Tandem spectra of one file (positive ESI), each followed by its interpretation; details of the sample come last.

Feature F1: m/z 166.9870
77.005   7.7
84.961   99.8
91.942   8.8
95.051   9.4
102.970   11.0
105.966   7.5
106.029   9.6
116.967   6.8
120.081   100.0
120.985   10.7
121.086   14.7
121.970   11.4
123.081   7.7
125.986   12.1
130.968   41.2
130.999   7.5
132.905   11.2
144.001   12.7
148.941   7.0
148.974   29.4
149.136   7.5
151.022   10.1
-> Reads as inorganic or metal-containing ion. Estimated probability 0.80. Retention 2.6 min.

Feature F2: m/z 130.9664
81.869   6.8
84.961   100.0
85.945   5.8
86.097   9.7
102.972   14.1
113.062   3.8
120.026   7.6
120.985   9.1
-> Reads as inorganic or metal-containing ion. This scan alone may not settle the call. Estimated probability 0.78. Retention 2.0 min.

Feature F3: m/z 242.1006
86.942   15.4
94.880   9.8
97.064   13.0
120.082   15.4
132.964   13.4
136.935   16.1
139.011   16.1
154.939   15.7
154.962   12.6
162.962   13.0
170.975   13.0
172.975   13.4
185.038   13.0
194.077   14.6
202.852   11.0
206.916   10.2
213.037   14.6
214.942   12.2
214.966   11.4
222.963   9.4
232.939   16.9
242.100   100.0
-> The ion is C9H17NNaO5+. Another ion of the same compound would help confirm this. Some main peaks are unassigned, so the spectrum may be mixed. Retention 2.4 min.

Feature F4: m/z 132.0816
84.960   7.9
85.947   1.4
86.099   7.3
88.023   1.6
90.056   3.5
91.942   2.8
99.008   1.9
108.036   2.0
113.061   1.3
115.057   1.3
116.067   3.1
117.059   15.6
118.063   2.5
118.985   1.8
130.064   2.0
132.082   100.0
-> Formula: undetermined. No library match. Retention 2.8 min.

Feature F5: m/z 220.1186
85.064   7.1
90.056   59.7 (C3H8NO2+)
98.022   4.1
100.992   4.5
111.005   2.4
116.038   10.6
124.077   4.3 (C7H10NO+ (C2H8O4 lost))
134.933   2.7
145.051   2.2
145.088   2.5
147.001   3.4
159.075   2.4
160.095   2.2
165.005   2.1
166.083   2.0
175.089   2.5
184.098   17.7 (C9H14NO3+ (2 H2O lost))
185.102   4.1
202.106   37.2
203.118   5.6
205.997   2.6
220.119   100.0 (C9H18NO5+ (precursor))
-> Likely pantothenic acid, CC(C)(CO)C(O)C(=O)NCCC(=O)O (C9H17NO5, [M+H]+). Class: Organooxygen compounds. This scan alone may not settle the call. Estimated probability 0.84. Retention 2.8 min.
Chance of each structure for C9H17NO5 [M+H]+: pantothenic acid, CC(C)(CO)C(O)C(=O)NCCC(=O)O 84%; other 16%

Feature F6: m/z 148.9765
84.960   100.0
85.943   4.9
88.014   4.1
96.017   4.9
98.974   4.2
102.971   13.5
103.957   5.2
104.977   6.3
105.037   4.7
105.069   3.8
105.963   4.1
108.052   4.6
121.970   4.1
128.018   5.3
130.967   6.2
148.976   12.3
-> Reads as iron adduct ion (FeC2H7NO3+). Estimated probability 0.96. Retention 2.2 min.

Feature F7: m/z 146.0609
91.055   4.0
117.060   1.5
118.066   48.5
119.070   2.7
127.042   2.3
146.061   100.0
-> Precursor loses CO to 118.066. Low-mass fragments fit 118.066 C8H8N+, 91.055 C7H7+. Formula: undetermined. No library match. Retention 2.8 min.

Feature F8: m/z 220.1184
90.056   56.7 (C3H8NO2+)
98.026   9.3
99.031   4.4
103.072   4.3
116.034   4.7
124.078   5.8
128.982   7.5
136.930   10.4
154.938   5.4
154.954   4.2
156.103   4.7 (C8H14NO2+ (CH2O2 + H2O lost))
166.092   5.7
174.990   11.6
180.940   4.5
184.098   23.8 (C9H14NO3+ (2 H2O lost))
190.964   5.4
193.002   30.4
200.944   3.9
202.109   27.5 (C9H16NO4+ (H2O lost))
203.107   7.2
209.010   4.8
220.119   100.0 (C9H18NO5+ (precursor))
-> [M+H]+ of C9H17NO5; best candidate, uncertain: pantothenic acid, CC(C)(CO)C(O)C(=O)NCCC(=O)O. Estimated probability 0.56. Retention 2.4 min.
Chance of each structure for C9H17NO5 [M+H]+: pantothenic acid, CC(C)(CO)C(O)C(=O)NCCC(=O)O 56%; 3-[(2,4-dihydroxy-4-methylpentanoyl)amino]propanoic acid, CC(C)(O)CC(O)C(=O)NCCC(=O)O 4%; 2-[(2,4-dihydroxy-3,3-dimethylbutanoyl)amino]propanoic acid, CC(NC(=O)C(O)C(C)(C)CO)C(=O)O 3%; other 37%

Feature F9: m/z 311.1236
84.044   9.5 (C4H6NO+)
100.993   8.8
123.044   23.6
128.991   12.4
136.075   100.0
137.077   9.5
165.058   77.1 (C12H7N+•)
182.084   77.9
191.066   8.8
202.088   12.8 (C12H12NO2+)
221.032   8.6
237.018   12.6
239.044   14.1 (C10H9NO6+•)
240.045   10.3
250.095   78.5 (C12H14N2O4+•)
251.098   11.4
255.048   9.7
265.117   11.8
283.174   8.6
294.100   15.4 (C14H16NO6+ (NH3 lost))
303.204   10.7
311.121   45.3
-> Likely Glutamyltyrosine, NC(CCC(=O)NC(Cc1ccc(O)cc1)C(=O)O)C(=O)O or a close isomer (C14H18N2O6, [M+H]+). Class: Carboxylic acids and derivatives. Estimated probability 0.74. Retention 2.2 min.
Chance of each structure for C14H18N2O6 [M+H]+: Glutamyltyrosine, NC(CCC(=O)NC(Cc1ccc(O)cc1)C(=O)O)C(=O)O 45%; alpha-Glutamyl-Tyrosine, NC(CCC(=O)O)C(=O)NC(Cc1ccc(O)cc1)C(=O)O 19%; other 36%

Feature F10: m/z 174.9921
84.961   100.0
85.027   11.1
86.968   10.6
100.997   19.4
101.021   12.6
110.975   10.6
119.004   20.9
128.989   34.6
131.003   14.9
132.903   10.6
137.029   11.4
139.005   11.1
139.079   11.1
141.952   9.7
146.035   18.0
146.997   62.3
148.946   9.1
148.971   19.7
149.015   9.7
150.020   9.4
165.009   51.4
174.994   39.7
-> Reads as calcium adduct ion (CaC4H7O5+). This scan alone may not settle the call. Estimated probability 0.74. Retention 2.4 min.

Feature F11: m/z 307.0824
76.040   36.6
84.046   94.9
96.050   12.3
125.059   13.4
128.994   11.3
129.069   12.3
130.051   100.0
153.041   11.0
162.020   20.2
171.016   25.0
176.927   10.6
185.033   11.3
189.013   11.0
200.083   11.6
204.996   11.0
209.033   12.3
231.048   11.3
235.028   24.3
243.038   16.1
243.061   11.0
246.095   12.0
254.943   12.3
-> Low-mass fragments fit 84.046 C4H6NO+, 76.040 C2H6NO2+. Commonly read as 84.046 (glutamate or glutamine fragment), though other structures fit. Formula: undetermined. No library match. Retention 2.3 min.

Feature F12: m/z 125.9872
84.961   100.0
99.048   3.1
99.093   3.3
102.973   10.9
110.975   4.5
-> Reads as magnesium adduct ion (MgC3H4NOS+). Estimated probability 0.61. Retention 2.3 min.

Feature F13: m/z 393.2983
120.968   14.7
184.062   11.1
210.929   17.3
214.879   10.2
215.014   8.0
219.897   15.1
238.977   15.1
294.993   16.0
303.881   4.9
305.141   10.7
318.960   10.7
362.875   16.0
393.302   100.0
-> Ion formula probably C22H42NaO4+. Another ion of the same compound would help confirm this. Some main peaks are unassigned, so the spectrum may be mixed. Retention 1.9 min.

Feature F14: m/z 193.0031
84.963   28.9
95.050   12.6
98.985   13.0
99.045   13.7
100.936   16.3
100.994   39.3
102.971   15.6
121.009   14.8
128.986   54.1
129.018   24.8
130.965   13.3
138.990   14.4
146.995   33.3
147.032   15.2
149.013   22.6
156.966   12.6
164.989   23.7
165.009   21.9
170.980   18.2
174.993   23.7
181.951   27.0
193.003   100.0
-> Precursor loses H2O to 174.993, CO to 165.009, CO2 to 149.013. Formula: undetermined. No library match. Retention 2.2 min.

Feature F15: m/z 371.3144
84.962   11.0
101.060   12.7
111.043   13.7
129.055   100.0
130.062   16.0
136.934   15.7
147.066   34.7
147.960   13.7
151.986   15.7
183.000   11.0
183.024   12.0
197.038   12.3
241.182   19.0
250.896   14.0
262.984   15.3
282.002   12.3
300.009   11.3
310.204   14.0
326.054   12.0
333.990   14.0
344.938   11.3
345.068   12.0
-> Ion formula probably C22H43O4+. This scan alone may not settle the call. Retention 1.8 min.

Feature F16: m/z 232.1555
85.030   34.1 (C4H5O2+)
86.032   1.6
96.963   1.6
126.090   2.7
143.999   1.8
146.957   1.8
157.880   1.8
158.964   2.4
161.966   1.7
162.972   1.7
173.082   9.3 (C8H13O4+ (C3H9N lost))
174.078   2.7
181.974   1.8
187.028   2.9
193.962   3.0
202.959   1.7
207.001   1.6
208.972   3.3
216.976   1.8
221.044   1.7
221.089   1.8
232.155   100.0 (C11H22NO4+ (precursor))
-> The ion is C11H22NO4+. This scan alone may not settle the call. Estimated probability 0.97. Retention 2.6 min.

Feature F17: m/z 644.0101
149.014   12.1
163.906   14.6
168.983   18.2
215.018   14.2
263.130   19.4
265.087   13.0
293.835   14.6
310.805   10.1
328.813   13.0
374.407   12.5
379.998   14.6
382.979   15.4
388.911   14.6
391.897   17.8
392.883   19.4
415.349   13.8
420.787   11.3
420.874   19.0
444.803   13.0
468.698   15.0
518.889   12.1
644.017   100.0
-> Reads as inorganic or metal-containing ion. Estimated probability 0.65. Retention 2.1 min.

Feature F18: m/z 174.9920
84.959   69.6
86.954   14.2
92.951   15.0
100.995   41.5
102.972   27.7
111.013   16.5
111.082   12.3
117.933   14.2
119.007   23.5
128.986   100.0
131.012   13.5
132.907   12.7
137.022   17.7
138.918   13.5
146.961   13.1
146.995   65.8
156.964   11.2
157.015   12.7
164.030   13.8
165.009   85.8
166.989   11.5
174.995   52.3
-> Reads as calcium adduct ion (CaC4H7O5+). This scan alone may not settle the call. Estimated probability 0.80. Retention 1.9 min.

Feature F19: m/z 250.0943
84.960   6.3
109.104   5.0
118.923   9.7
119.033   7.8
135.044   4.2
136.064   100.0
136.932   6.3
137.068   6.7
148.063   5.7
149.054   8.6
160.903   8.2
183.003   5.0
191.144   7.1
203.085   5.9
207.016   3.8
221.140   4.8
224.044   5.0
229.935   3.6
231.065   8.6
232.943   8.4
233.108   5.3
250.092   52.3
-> Low-mass fragments fit 148.063 C6H6N5+. Ranked ion formulas (unconfirmed): C10H12N5O3+ (34% of fragment height). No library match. Retention 1.9 min.

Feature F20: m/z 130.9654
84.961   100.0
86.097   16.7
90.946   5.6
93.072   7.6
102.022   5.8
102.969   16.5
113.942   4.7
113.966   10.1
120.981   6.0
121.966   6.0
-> Precursor loses CH2O2 to 84.961. Formula: undetermined. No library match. Retention 2.5 min.

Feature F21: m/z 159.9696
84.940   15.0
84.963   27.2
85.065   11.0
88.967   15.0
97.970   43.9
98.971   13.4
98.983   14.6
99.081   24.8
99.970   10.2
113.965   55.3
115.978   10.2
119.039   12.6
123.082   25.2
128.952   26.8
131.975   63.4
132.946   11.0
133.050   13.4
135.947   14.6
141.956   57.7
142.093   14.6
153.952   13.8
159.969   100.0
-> Reads as inorganic or metal-containing ion. Estimated probability 0.65. Retention 2.5 min.

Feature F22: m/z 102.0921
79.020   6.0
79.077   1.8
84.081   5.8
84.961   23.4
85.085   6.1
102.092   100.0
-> Ion formula probably C5H12NO+. Retention 1.8 min.

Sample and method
Sample origin: Mus musculus
MS platform: maXis 4G
Preparation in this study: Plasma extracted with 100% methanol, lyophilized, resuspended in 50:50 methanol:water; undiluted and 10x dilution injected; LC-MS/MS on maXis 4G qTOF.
Sample: setting: germ-free; extract: methanol; material: peripheral blood plasma; dose: undiluted
Study: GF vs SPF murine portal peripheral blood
